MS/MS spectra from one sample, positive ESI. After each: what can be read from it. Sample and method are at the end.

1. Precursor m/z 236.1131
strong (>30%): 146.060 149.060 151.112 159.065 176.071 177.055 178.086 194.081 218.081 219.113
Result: Tentative composition C9H18NO6+. Elutes at 280 s.

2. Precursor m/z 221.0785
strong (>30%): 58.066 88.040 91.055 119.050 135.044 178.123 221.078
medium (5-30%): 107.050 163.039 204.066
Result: Tentative composition C10H14NaO4+. This ion alone may not settle the call. Elutes at 271 s.

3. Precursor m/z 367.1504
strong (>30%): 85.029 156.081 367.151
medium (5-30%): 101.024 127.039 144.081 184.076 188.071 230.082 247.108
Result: The ion at 184.076 would be the monomer if this is a proton-bound dimer. Tentative formulas, best first: C17H23N2O7+, score 0.93. The first would be C17H22N2O7 as [M+H]+. Assuming C17H23N2O7+: fragments: 230.082 C13H12NO3+, 188.071 C11H10NO2+, 184.076 C12H10NO+, 156.081 C11H10N+, 144.081 C10H10N+, 127.039 C6H7O3+, 101.024 C4H5O3+, 85.029 C4H5O2+. Elutes at 280 s.

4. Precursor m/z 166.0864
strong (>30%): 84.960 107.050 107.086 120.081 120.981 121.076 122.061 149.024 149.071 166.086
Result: Ion formula C9H12NO2+; adduct and structure open. Elutes at 281 s.
Peak formulas, by exact mass: m/z 107.050 C7H7O+ loss of C2H5NO; m/z 107.086 C8H11+ loss of CHNO2; m/z 120.081 C8H10N+ loss of CH2O2; m/z 122.061 C7H8NO+ loss of C2H4O; m/z 166.086 C9H12NO2+ precursor
Candidates, with the chance of each: Corbadrine, CC(N)C(O)c1ccc(O)c(O)c1 as [M+H-H2O]+, p=0.24; 3-methyl-5,6,7,8-tetrahydrofuro[3,2-c]azepin-4-one, Cc1coc2c1C(=O)NCCC2 as [M+H]+, p=0.08; none of these, p=0.68

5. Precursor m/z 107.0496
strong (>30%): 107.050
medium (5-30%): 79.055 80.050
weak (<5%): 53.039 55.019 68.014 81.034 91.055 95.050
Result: Ion formula C7H7O+; adduct and structure open. Elutes at 253 s.
Peak formulas, by exact mass: m/z 53.039 C4H5+ loss of C3H2O; m/z 79.055 C6H7+ loss of CO; m/z 81.034 C5H5O+ loss of C2H2; m/z 107.050 C7H7O+ precursor

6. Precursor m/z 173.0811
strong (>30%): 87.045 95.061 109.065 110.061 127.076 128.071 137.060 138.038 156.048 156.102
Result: The ion at 87.045 would be the monomer if this is a proton-bound dimer. Losses from the precursor: 2 H2O to 137.060, CH2O2 to 127.076, CH2O2 + H2O to 109.065. Low-mass fragments fit 128.071 C6H10NO2+, 127.076 C7H11O2+, 110.061 C6H8NO+, 109.065 C7H9O+, 95.061 C5H7N2+, 87.045 C4H7O2+. Elutes at 254 s.

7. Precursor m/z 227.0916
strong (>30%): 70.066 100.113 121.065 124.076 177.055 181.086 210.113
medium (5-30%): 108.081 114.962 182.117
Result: Losses from the precursor: CH2O2 to 181.086. Low-mass fragments fit 124.076 C7H10NO+, 121.065 C8H9O+, 108.081 C7H10N+. Elutes at 272 s.

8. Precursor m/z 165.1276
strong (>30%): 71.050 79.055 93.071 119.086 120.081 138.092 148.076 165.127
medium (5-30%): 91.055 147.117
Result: Losses from the precursor: H2O to 147.117, C2H6O to 119.086. Low-mass fragments fit 147.117 C11H15+, 120.081 C8H10N+, 119.086 C9H11+, 93.071 C7H9+, 91.055 C7H7+, 79.055 C6H7+, 71.050 C4H7O+. Often a marker: 120.081 (phenylalanine immonium), 91.055 (benzyl or tropylium); isomers are possible. Elutes at 260 s.

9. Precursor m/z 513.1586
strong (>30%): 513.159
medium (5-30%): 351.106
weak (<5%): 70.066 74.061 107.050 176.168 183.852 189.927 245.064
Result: Losses from the precursor: C6H10O5 to 351.106. Low-mass fragments fit 107.050 C7H7O+, 70.066 C4H8N+. Often a marker: 70.066 (proline immonium); isomers are possible. Elutes at 278 s.

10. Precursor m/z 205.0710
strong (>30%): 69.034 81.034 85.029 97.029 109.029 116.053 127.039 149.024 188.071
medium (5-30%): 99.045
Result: Ion formula C8H13O6+; adduct and structure open. Elutes at 260 s.
Peak formulas, by exact mass: m/z 69.034 C4H5O+; m/z 81.034 C5H5O+; m/z 85.029 C4H5O2+; m/z 97.029 C5H5O2+; m/z 99.045 C5H7O2+; m/z 109.029 C6H5O2+ loss of C2H8O4; m/z 127.039 C6H7O3+ loss of C2H6O3

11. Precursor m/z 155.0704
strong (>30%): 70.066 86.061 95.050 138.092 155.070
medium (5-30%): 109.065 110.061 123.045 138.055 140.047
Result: Losses from the precursor: CH4O to 123.045, CH2O2 to 109.065, C2H4O2 to 95.050. Low-mass fragments fit 123.045 C7H7O2+, 110.061 C6H8NO+, 109.065 C7H9O+, 95.050 C6H7O+, 86.061 C4H8NO+. Elutes at 255 s.

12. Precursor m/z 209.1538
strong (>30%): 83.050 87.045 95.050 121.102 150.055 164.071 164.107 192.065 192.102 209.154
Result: Likely formula C13H20O2 ([M+H]+, ion C13H21O2+). Elutes at 257 s.
Peak formulas, by exact mass: m/z 83.050 C5H7O+; m/z 87.045 C4H7O2+; m/z 95.050 C6H7O+; m/z 121.102 C9H13+ loss of C4H8O2; m/z 209.154 C13H21O2+ precursor

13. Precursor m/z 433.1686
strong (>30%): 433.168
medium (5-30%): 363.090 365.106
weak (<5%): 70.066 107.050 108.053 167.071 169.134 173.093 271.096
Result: Low-mass fragments fit 173.093 C7H13N2O3+, 169.134 C9H17N2O+, 167.071 C9H11O3+, 107.050 C7H7O+, 70.066 C4H8N+. Often a marker: 70.066 (proline immonium); isomers are possible. Elutes at 276 s.

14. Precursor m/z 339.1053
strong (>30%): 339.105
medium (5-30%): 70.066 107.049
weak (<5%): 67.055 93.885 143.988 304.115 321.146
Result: Low-mass fragments fit 107.049 C7H7O+, 70.066 C4H8N+. Often a marker: 70.066 (proline immonium); isomers are possible. Elutes at 267 s.

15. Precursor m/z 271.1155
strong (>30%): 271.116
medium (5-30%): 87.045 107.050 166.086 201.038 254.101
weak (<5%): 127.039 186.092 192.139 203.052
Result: Losses from the precursor: C5H8 to 203.052. Low-mass fragments fit 107.050 C7H7O+, 87.045 C4H7O2+. Elutes at 242 s.

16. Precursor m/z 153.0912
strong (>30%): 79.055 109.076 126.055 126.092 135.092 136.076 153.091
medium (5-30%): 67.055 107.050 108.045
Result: Tentative composition C9H13O2+. Some main peaks are unassigned, so the spectrum may be mixed. Elutes at 270 s.

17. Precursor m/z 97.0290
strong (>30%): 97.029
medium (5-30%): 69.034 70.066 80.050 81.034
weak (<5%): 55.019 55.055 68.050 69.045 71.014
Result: Losses from the precursor: CO to 69.034, C2H2O to 55.019. Low-mass fragments fit 81.034 C5H5O+, 71.014 C3H3O2+. Elutes at 256 s.

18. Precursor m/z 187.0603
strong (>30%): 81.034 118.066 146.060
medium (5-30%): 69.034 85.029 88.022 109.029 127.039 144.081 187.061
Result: Ion formula C8H11O5+; adduct and structure open. This scan alone may not settle the call. Some main peaks are unassigned, so the spectrum may be mixed. Elutes at 248 s.

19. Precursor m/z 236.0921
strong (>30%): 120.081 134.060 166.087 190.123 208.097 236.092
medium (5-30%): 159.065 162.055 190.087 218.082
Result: [M+H]+ of C12H13NO4; best candidate, uncertain: 2-(2-oxopropanoylamino)-3-phenylpropanoic acid, CC(=O)C(=O)NC(Cc1ccccc1)C(=O)O. Elutes at 246 s.
Peak formulas, by exact mass: m/z 120.081 C8H10N+; m/z 134.060 C8H8NO+; m/z 159.065 C7H11O4+ loss of C5H3N; m/z 162.055 C9H8NO2+ loss of C3H6O2; m/z 166.087 C9H12NO2+ loss of C3H2O2; m/z 190.087 C11H12NO2+ loss of CH2O2; m/z 208.097 C11H14NO3+ loss of CO; m/z 218.082 C12H12NO3+ loss of H2O; m/z 236.092 C12H14NO4+ precursor
Candidates for C12H13NO4 [M+H]+, with the chance of each: 2-(2-oxopropanoylamino)-3-phenylpropanoic acid, CC(=O)C(=O)NC(Cc1ccccc1)C(=O)O, p=0.63; none of these, p=0.37

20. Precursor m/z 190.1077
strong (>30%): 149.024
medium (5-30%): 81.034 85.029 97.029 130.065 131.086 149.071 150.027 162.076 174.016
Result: Tentative composition C8H16NO4+. Some main peaks are unassigned, so the spectrum may be mixed. Elutes at 252 s.

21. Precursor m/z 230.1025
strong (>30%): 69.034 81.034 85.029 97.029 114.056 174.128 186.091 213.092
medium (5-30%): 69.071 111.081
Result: Likely formula C10H15NO5 ([M+H]+, ion C10H16NO5+). Elutes at 244 s.
Peak formulas, by exact mass: m/z 69.034 C4H5O+; m/z 69.071 C5H9+; m/z 81.034 C5H5O+; m/z 85.029 C4H5O2+; m/z 97.029 C5H5O2+; m/z 111.081 C7H11O+; m/z 114.056 C5H8NO2+

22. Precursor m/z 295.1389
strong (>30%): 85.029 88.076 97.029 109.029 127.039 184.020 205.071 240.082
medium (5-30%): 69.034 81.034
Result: Low-mass fragments fit 88.076 C4H10NO+, 85.029 C4H5O2+, 81.034 C5H5O+, 69.034 C4H5O+. Elutes at 273 s.

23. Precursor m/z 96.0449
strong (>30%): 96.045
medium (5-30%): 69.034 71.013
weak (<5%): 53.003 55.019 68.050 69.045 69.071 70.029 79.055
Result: Tentative composition C5H6NO+. Elutes at 268 s.
Peak formulas, by exact mass: m/z 53.003 C3HO+ loss of C2H5N; m/z 55.019 C3H3O+ loss of C2H3N; m/z 68.050 C4H6N+ loss of CO; m/z 69.034 C4H5O+ loss of HCN; m/z 70.029 C3H4NO+ loss of C2H2; m/z 96.045 C5H6NO+ precursor

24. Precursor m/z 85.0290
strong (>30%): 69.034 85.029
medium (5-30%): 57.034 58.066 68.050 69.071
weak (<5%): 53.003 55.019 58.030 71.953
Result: Tentative composition C4H5O2+. Elutes at 261 s.

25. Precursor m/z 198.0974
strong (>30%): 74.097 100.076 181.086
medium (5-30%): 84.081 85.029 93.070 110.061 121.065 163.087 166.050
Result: Tentative composition C6H16NO6+. Elutes at 275 s.

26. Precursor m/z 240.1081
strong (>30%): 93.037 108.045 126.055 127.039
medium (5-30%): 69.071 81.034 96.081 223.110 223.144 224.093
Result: No confident match or formula. Elutes at 252 s.

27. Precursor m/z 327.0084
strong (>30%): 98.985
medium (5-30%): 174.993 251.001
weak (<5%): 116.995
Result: Tentative composition C9H19Cl3O4P+. Elutes at 255 s.

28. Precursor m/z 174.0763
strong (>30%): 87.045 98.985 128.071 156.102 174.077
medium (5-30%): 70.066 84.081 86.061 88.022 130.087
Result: Ion formula C7H12NO4+; adduct and structure open. Elutes at 247 s.
Peak formulas, by exact mass: m/z 70.066 C4H8N+; m/z 84.081 C5H10N+ loss of C2H2O4; m/z 86.061 C4H8NO+ loss of C3H4O3; m/z 87.045 C4H7O2+ loss of C3H5NO2; m/z 128.071 C6H10NO2+ loss of CH2O2; m/z 130.087 C6H12NO2+ loss of CO2; m/z 174.077 C7H12NO4+ precursor

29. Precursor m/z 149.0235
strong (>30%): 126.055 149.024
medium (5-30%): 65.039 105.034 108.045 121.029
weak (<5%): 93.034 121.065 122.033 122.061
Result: Ion formula C8H5O3+; adduct and structure open. Elutes at 250 s.
Peak formulas, by exact mass: m/z 65.039 C5H5+ loss of C3O3; m/z 93.034 C6H5O+ loss of C2O2; m/z 105.034 C7H5O+ loss of CO2; m/z 121.029 C7H5O2+ loss of CO; m/z 149.024 C8H5O3+ precursor

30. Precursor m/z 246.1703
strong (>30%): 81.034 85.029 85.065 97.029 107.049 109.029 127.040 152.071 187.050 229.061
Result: Tentative composition C12H24NO4+. Elutes at 251 s.
Peak formulas, by exact mass: m/z 81.034 C5H5O+; m/z 85.029 C4H5O2+; m/z 85.065 C5H9O+; m/z 97.029 C5H5O2+; m/z 107.049 C7H7O+; m/z 109.029 C6H5O2+; m/z 127.040 C6H7O3+

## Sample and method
Organism or sample type: Cyrtopodium glutiniferum
Instrument: Q Exactive Plus
Preparation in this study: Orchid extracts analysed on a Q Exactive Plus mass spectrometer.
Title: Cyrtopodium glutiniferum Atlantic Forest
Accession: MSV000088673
